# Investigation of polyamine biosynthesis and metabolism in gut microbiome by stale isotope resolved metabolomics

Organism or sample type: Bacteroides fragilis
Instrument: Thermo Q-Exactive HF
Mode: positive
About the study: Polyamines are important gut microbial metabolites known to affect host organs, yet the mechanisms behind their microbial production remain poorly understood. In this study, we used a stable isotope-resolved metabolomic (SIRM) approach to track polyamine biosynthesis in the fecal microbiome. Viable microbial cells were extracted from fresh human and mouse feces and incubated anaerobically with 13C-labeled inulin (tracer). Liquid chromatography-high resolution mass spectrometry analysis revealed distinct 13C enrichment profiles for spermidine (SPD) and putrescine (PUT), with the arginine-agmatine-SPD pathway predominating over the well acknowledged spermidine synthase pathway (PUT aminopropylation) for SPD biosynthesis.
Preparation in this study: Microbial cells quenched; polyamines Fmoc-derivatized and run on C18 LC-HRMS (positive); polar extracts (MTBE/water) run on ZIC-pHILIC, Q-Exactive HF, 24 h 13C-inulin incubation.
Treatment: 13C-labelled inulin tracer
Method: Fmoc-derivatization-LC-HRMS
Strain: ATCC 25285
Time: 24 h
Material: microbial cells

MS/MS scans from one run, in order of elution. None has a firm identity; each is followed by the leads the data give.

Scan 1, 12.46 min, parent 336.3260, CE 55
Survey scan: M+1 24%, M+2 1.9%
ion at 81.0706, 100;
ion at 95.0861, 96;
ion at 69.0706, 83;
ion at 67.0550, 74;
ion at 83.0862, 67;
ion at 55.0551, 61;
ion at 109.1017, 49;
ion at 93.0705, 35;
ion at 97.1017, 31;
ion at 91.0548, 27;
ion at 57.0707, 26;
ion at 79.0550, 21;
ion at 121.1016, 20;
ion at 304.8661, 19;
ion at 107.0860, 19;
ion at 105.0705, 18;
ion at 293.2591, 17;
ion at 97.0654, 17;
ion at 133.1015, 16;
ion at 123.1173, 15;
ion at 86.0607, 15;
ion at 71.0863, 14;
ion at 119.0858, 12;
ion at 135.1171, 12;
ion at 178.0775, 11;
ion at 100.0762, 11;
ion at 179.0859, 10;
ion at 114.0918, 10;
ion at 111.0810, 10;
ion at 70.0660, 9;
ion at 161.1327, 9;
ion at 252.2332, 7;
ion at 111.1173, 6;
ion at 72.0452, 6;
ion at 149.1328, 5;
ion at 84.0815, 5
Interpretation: Tentatively the lipid FA 22:2 amide (C22H41NO, [M+H]+). Estimated probability 0.89.

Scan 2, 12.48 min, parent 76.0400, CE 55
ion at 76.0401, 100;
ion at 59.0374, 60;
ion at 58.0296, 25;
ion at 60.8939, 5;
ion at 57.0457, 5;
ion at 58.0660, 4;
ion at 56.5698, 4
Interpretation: Ion formula probably C2H6NO2+. Estimated probability 0.67.
Ranked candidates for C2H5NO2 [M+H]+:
  N,N-dihydroxyethenamine, C=CN(O)O (0.11)
  Glycine, NCC(=O)O (0.08)
  Nitroethane, CC[N+](=O)[O-] (0.06)
  2-hydroxyacetamide, NC(=O)CO (0.05)
  Acetohydroxamic acid, CC(=O)NO (0.04)
  none of these (0.66)

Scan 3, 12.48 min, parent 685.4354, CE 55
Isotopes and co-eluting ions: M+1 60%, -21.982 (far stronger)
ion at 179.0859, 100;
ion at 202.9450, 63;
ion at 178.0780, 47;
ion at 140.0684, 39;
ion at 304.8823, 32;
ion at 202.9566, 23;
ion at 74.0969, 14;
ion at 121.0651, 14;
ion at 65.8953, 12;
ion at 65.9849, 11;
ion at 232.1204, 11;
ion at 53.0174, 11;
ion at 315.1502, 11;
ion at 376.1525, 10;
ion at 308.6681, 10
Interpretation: The ion is C42H63NaO4P+. Another ion of the same compound would help confirm this. Some main peaks are unassigned, so the spectrum may be mixed.

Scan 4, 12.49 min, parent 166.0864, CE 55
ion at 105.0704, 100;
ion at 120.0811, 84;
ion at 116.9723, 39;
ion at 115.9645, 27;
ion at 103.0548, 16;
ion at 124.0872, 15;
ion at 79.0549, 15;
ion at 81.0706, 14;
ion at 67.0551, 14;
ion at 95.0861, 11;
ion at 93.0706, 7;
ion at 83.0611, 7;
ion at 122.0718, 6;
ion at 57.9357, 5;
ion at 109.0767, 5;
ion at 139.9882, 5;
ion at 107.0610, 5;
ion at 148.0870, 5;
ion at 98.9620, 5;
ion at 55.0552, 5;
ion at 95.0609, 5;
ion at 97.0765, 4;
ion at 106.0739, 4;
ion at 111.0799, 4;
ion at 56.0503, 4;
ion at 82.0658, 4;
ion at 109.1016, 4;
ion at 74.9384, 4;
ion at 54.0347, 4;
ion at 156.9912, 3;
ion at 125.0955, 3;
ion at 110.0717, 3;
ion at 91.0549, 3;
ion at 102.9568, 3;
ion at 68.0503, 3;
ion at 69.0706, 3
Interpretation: Ion C9H12NO2+, likely [M+H]+ of C9H11NO2; structure open. Estimated probability 0.77.

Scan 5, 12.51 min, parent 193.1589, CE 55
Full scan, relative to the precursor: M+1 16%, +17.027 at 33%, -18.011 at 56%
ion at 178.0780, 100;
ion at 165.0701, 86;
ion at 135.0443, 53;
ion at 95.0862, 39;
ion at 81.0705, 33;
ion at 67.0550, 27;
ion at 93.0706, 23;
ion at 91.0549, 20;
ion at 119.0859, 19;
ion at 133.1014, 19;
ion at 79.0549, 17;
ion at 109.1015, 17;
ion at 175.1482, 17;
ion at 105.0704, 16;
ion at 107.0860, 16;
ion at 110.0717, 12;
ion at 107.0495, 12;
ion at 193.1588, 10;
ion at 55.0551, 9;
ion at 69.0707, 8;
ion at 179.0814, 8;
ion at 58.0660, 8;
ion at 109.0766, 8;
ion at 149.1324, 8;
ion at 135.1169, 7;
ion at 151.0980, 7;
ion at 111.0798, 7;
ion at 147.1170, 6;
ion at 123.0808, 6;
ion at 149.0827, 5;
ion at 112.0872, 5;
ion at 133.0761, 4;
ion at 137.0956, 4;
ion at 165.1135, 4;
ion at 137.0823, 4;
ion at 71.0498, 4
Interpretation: Main product ions: 95.0862 C7H11+, 81.0705 C6H9+, 67.0550 C5H7+. Ion C13H21O+, likely [M+H]+ of C13H20O; structure open. Estimated probability 0.85.

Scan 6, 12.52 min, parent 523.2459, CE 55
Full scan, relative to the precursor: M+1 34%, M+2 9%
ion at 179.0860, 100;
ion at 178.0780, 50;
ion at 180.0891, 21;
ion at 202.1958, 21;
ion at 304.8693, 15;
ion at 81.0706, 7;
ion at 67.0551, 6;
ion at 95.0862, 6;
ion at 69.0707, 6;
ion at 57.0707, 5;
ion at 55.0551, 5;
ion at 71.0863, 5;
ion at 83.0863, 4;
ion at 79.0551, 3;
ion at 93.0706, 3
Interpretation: Tentatively CCCc1ccc(C2OC(C(O)CO)C3OC(c4ccc(CCC)cc4)OC(CCC)C3O2)cc1 (C29H40O6, [M+K]+). Another ion of the same compound would help confirm this. Estimated probability 0.56.

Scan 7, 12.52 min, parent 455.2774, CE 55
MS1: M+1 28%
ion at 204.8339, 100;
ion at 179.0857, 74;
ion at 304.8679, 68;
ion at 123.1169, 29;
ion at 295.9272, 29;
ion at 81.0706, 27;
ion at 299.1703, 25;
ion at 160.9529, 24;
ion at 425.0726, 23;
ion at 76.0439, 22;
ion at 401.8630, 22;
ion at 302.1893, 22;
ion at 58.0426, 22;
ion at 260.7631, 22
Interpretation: The ion is C23H44KO6+. Another ion of the same compound would help confirm this. Some main peaks are unassigned, so the spectrum may be mixed.

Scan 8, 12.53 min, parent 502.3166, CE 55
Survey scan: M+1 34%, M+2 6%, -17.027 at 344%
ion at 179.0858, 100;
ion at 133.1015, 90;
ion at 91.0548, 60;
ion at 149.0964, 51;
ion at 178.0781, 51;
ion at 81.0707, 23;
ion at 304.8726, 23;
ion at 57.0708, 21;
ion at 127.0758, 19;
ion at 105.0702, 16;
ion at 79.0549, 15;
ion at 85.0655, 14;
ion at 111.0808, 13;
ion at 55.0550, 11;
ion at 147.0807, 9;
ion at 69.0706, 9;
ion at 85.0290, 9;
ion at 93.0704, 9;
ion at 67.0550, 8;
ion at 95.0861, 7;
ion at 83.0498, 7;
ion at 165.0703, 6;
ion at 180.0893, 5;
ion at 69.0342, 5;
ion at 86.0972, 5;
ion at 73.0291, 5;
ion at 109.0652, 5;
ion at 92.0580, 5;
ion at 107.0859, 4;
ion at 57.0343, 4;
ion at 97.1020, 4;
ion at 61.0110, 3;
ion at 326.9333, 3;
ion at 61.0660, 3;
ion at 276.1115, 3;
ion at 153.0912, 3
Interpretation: Peaks explained: 179.0858 C14H11+, 133.1015 C10H13+, 91.0548 C7H7+. Tentatively CCCc1ccc(C2OC(C(O)CO)C3OC(c4ccc(CCC)cc4)OC(CCC)C3O2)cc1 (C29H40O6, [M+NH4]+). Estimated probability 0.59.
Ranked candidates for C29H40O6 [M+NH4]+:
  CCCc1ccc(C2OC(C(O)CO)C3OC(c4ccc(CCC)cc4)OC(CCC)C3O2)cc1 (0.59)
  none of these (0.41)

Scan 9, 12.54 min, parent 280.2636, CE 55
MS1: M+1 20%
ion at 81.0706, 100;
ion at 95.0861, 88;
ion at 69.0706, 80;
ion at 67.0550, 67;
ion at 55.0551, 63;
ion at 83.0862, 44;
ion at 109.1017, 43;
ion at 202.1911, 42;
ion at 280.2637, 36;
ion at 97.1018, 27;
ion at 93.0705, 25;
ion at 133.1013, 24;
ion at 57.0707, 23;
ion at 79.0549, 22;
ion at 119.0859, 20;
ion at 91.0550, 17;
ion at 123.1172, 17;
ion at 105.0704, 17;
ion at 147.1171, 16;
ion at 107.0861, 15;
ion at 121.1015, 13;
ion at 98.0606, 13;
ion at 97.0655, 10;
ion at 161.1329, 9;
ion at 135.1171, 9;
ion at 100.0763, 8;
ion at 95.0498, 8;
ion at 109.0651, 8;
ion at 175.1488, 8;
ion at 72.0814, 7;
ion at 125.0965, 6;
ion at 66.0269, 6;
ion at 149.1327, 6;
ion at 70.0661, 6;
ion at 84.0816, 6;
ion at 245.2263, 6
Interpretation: Fragment formulas: 95.0861 C7H11+, 81.0706 C6H9+, 69.0706 C5H9+. Tentatively the lipid FA 18:2 amide (C18H33NO, [M+H]+). Estimated probability 0.64.

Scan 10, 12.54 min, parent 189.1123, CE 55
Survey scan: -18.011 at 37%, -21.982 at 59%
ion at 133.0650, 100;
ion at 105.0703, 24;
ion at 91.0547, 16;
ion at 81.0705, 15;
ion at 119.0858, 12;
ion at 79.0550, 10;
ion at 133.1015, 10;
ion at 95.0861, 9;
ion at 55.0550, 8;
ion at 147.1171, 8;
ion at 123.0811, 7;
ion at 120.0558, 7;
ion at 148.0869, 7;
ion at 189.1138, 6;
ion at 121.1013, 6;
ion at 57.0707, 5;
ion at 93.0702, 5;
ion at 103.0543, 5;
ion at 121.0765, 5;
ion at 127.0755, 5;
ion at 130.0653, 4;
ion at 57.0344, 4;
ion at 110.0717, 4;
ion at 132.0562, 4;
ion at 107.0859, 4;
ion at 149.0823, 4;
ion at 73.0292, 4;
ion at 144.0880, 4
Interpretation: Peaks explained: 105.0703 C8H9+, 91.0547 C7H7+. The ion is C9H17O4+.

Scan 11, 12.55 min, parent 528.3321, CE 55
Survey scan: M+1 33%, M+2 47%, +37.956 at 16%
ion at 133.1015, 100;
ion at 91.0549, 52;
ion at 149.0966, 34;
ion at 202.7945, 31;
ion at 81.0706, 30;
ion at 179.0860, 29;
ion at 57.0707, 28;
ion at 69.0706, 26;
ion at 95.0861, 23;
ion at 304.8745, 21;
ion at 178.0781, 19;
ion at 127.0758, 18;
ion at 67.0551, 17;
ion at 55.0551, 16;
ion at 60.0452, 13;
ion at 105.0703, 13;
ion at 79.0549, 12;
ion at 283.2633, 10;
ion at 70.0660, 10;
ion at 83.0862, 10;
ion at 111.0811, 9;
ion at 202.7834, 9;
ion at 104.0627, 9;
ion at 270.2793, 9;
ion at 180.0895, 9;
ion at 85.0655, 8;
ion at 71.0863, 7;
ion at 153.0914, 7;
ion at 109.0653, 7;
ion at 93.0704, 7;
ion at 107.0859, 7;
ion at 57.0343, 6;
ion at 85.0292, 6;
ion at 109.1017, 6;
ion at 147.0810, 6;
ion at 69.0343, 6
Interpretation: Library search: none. Tentative formulas, best first: C31H46NO6+, score 0.68. Under C31H46NO6+: fragment formulas: 179.0860 C14H11+, 149.0966 C10H13O+, 133.1015 C10H13+, 91.0549 C7H7+, 81.0706 C6H9+, 57.0707 C4H9+.

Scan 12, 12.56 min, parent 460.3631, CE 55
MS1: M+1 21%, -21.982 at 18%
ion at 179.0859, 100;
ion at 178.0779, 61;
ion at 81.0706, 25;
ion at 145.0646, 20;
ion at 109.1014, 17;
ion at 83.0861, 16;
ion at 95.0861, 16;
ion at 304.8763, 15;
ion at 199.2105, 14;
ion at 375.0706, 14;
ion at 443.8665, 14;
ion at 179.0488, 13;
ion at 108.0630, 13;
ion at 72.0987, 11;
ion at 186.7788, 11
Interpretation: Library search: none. No confident formula. Small ions: 109.1014 C8H13+, 83.0861 C6H11+, 81.0706 C6H9+.

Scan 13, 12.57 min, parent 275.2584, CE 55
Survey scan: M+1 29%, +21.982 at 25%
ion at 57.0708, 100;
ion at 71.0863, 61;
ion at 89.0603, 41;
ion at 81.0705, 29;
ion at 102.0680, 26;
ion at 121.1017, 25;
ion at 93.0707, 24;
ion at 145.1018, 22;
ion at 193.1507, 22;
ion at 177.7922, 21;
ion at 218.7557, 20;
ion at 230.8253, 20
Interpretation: Tentatively 2-(2-dodecoxyethoxy)ethanol, CCCCCCCCCCCCOCCOCCO or a related isomer (C16H34O3, [M+H]+). Estimated probability 0.58.
Ranked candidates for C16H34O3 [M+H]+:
  2-(2-dodecoxyethoxy)ethanol, CCCCCCCCCCCCOCCOCCO (0.58)
  none of these (0.42)

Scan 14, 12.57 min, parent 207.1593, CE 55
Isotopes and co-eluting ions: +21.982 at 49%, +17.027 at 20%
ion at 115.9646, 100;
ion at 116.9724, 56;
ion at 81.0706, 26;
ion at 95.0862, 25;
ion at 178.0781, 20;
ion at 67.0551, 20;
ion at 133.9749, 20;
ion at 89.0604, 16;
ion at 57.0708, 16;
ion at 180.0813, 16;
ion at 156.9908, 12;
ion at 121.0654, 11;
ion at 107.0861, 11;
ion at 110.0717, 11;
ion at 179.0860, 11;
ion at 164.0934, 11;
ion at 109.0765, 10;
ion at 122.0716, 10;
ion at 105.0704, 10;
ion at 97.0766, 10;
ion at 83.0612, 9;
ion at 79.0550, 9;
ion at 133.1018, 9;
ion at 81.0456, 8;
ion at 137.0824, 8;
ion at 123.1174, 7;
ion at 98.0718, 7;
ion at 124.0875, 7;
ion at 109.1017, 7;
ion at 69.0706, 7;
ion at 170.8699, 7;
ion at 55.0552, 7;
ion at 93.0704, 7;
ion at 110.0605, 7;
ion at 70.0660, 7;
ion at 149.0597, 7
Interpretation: Ion formula probably C10H23O4+. The call may need more than this one scan. Some main peaks are unassigned, so the spectrum may be mixed.

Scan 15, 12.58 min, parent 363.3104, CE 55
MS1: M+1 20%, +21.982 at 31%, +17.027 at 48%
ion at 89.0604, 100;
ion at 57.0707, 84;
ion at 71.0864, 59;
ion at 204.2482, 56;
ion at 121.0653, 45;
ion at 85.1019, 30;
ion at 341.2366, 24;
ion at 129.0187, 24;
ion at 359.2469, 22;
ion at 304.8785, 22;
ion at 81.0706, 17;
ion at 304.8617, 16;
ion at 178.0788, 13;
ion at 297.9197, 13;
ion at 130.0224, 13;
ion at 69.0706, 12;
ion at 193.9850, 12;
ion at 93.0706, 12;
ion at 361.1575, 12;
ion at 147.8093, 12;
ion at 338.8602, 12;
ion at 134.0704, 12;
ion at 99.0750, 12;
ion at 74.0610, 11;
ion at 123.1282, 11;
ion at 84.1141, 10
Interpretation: Likely 3,6,9,12-Tetraoxatetracosan-1-ol, CCCCCCCCCCCCOCCOCCOCCOCCO or a close isomer (C20H42O5, [M+H]+). Estimated probability 0.75.
Ranked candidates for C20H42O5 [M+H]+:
  3,6,9,12-Tetraoxatetracosan-1-ol, CCCCCCCCCCCCOCCOCCOCCOCCO (0.22)
  none of these (0.78)

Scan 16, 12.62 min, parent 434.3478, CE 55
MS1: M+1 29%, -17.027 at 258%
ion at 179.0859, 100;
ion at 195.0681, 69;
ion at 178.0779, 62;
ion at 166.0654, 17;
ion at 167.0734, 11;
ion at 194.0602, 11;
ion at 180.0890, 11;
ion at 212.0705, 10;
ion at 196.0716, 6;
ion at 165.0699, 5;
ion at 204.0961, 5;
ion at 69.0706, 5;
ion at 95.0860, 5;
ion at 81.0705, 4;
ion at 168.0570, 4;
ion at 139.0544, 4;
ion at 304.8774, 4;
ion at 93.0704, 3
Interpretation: The ion is C23H48NO6+. Another ion of the same compound would help confirm this.
